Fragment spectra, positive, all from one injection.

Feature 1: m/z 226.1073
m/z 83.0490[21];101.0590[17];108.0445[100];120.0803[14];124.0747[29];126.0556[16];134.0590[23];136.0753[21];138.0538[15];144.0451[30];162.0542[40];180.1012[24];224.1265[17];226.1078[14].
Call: Losses from the precursor: CH2O2 to 180.1012. Best ion formula, uncertain: C11H16NO4+. (p = 0.82). RT 29 s.

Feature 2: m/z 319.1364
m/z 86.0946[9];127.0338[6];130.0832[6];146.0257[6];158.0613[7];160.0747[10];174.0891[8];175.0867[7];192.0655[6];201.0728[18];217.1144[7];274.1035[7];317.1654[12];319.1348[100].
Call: Possibly a dimer of the ion at 160.0747. No formula scored well. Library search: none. RT 30 s.

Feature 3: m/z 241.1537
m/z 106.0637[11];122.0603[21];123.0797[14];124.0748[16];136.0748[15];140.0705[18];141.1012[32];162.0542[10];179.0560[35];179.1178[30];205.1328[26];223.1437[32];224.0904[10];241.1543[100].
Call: Losses from the precursor: H2O to 223.1437, 2 H2O to 205.1328. Best ion formula, uncertain: C12H21N2O3+. (p = 0.54). RT 31 s.

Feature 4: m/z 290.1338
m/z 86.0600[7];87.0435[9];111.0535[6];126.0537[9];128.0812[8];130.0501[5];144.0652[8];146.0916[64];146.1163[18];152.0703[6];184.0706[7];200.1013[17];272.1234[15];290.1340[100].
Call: Losses from the precursor: H2O to 272.1234, C6H10O5 to 128.0812. Best ion formula, uncertain: C11H20N3O6+. This spectrum alone may not be enough to confirm it. (p = 0.61). RT 22 s.

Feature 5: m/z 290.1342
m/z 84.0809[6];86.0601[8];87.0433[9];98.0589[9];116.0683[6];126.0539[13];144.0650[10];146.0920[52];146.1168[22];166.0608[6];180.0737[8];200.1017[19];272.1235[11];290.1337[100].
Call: Losses from the precursor: H2O to 272.1235. Best ion formula, uncertain: C11H20N3O6+. This spectrum alone may not be enough to confirm it. (p = 0.61). RT 24 s.

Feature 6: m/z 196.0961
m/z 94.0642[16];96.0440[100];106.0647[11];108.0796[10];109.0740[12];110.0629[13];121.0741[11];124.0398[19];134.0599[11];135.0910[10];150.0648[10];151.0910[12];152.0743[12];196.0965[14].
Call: Ion C10H14NO3+, likely [M+H]+ of C10H13NO3; structure open. (p = 0.72). RT 21 s.

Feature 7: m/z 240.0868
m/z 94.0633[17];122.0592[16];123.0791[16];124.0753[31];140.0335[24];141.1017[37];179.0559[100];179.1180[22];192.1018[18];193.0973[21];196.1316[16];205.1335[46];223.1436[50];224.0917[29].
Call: Composition C11H14NO5+; not identified further. This scan alone may not settle the call. RT 30 s.

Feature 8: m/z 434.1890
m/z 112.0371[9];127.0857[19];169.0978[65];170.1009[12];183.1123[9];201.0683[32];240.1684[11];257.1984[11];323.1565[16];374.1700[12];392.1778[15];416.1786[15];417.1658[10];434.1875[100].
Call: Losses from the precursor: H2O to 416.1786, C2H2O to 392.1778, C2H4O2 to 374.1700. Ion C17H32N5O4S2+, likely [M+H]+ of C17H31N5O4S2; structure open. This scan alone may not settle the call. (p = 0.79). RT 32 s.

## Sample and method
Organism or sample type: Homo sapiens
MS platform: maXis
Extract: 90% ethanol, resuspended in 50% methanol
Material: feces (swab extract)
Method: C18 RP-UHPLC, positive ESI, Bruker maXis Impact HD
Title: feeding study
Keywords: human, fecal, swab wash test
